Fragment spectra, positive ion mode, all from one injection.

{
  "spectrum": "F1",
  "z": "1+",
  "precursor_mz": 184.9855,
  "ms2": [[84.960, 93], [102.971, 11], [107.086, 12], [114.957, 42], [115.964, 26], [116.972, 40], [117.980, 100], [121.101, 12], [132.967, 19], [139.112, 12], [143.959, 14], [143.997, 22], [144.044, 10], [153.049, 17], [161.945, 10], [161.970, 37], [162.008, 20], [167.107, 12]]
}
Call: Likely inorganic or metal-containing ion. Estimated probability 0.80. RT = 504 s

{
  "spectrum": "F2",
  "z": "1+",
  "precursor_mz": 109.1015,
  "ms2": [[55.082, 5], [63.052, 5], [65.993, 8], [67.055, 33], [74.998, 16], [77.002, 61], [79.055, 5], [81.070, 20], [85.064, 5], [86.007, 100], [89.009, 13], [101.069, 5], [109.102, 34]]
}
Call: Best ion formula, uncertain: C8H13+. Possibly formed in the source. Some main peaks are unassigned, so the spectrum may be mixed. RT = 504 s

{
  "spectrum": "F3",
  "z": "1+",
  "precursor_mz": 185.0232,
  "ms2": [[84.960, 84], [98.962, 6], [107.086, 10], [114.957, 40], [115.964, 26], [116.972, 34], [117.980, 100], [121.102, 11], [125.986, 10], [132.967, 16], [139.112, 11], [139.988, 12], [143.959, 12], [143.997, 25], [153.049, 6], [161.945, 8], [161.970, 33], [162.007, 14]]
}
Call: Likely inorganic or metal-containing ion. Estimated probability 0.80. RT = 501 s

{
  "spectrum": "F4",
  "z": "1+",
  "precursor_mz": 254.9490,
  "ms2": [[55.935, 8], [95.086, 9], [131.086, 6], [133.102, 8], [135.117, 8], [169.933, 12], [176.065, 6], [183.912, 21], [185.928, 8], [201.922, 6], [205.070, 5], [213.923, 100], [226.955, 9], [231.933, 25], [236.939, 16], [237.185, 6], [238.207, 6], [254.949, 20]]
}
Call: Likely inorganic or metal-containing ion. Estimated probability 0.80. RT = 503 s

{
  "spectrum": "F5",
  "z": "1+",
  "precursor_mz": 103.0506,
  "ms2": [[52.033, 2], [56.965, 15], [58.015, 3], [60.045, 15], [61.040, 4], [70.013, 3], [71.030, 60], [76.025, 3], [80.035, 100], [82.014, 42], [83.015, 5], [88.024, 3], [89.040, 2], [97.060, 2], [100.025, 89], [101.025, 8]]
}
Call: Losses from the precursor: HNCO to 60.045. Small ions: 60.045 C2H6NO+. RT = 503 s

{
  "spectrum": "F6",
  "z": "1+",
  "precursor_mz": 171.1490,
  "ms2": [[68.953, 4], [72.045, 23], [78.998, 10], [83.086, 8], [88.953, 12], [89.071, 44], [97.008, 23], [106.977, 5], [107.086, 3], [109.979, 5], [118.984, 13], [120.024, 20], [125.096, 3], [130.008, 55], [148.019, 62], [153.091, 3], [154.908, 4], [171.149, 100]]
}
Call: The ion is C9H19N2O+. Some main peaks are unassigned, so the spectrum may be mixed. RT = 501 s

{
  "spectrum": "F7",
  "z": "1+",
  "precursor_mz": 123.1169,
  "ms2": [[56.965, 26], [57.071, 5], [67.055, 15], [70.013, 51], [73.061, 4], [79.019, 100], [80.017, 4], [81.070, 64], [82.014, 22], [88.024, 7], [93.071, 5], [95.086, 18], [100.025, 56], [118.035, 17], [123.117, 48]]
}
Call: The ion is C9H15+. Some main peaks are unassigned, so the spectrum may be mixed. RT = 502 s

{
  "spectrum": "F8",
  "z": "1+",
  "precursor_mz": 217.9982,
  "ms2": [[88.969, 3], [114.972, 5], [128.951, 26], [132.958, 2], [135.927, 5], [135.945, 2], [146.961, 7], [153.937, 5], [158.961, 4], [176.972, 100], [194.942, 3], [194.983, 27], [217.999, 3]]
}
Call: Likely inorganic or metal-containing ion. Estimated probability 0.80. RT = 504 s

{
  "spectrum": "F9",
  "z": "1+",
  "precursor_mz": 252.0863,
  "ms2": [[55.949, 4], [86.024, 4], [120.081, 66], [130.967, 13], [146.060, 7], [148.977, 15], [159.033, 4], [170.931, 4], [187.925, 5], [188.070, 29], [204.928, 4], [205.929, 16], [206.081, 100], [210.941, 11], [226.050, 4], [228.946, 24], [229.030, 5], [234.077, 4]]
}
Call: [M+H]+ of C12H13NO5, probably n-carboxyacetyl-d-phenylalanine, O=C(O)CC(=O)NC(Cc1ccccc1)C(=O)O. Estimated probability 0.71. RT = 505 s.
Annotated peaks: 120.081: C8H10N+ phenylalanine immonium; 146.060: C9H8NO+; 188.070: C11H10NO2+; 206.081: C11H12NO3+; 234.077: C12H12NO4+
Candidates for C12H13NO5 [M+H]+, with the chance of each: n-carboxyacetyl-d-phenylalanine, O=C(O)CC(=O)NC(Cc1ccccc1)C(=O)O, p=0.71; not listed, p=0.29

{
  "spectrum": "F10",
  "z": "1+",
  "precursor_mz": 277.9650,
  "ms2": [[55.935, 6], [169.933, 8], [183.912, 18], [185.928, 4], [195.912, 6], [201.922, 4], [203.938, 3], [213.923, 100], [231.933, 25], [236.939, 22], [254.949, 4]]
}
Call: Likely inorganic or metal-containing ion. Estimated probability 0.80. RT = 500 s

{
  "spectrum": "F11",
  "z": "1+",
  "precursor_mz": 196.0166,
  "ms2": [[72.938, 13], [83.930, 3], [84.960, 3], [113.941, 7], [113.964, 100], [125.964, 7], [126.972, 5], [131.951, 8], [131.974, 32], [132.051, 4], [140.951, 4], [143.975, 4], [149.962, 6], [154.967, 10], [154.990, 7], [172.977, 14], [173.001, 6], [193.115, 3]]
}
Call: Likely inorganic or metal-containing ion. Estimated probability 0.80. RT = 500 s

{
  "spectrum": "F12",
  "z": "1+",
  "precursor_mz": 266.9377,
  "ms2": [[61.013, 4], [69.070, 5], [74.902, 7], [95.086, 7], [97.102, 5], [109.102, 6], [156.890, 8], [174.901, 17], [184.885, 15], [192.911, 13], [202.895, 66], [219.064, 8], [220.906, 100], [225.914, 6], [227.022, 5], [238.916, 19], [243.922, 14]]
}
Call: Likely inorganic or metal-containing ion. Estimated probability 0.80. RT = 500 s

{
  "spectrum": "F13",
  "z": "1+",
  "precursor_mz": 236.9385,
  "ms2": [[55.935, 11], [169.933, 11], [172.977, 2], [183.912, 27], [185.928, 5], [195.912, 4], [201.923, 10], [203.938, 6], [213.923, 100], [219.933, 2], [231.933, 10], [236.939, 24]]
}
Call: Likely inorganic or metal-containing ion. Estimated probability 0.80. RT = 499 s

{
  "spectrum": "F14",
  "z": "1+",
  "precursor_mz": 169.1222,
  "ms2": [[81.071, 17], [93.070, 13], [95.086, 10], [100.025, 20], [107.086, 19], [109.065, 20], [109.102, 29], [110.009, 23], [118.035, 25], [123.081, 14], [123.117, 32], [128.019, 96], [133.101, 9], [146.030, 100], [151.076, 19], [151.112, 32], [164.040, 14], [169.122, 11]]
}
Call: Likely formula C10H16O2 ([M+H]+, ion C10H17O2+). Some main peaks are unassigned, so the spectrum may be mixed. RT = 501 s

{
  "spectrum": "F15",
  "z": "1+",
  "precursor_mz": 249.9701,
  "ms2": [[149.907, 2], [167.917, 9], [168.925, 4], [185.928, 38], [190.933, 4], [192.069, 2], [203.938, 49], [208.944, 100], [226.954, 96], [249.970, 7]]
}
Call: Likely inorganic or metal-containing ion. Estimated probability 0.80. RT = 504 s

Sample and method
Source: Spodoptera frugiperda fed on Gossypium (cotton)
MS platform: Q Exactive
Preparation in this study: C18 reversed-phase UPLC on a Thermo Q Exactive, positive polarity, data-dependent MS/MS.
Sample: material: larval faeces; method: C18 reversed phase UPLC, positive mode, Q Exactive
Study: Massive Cotton pos gutcontent faeces
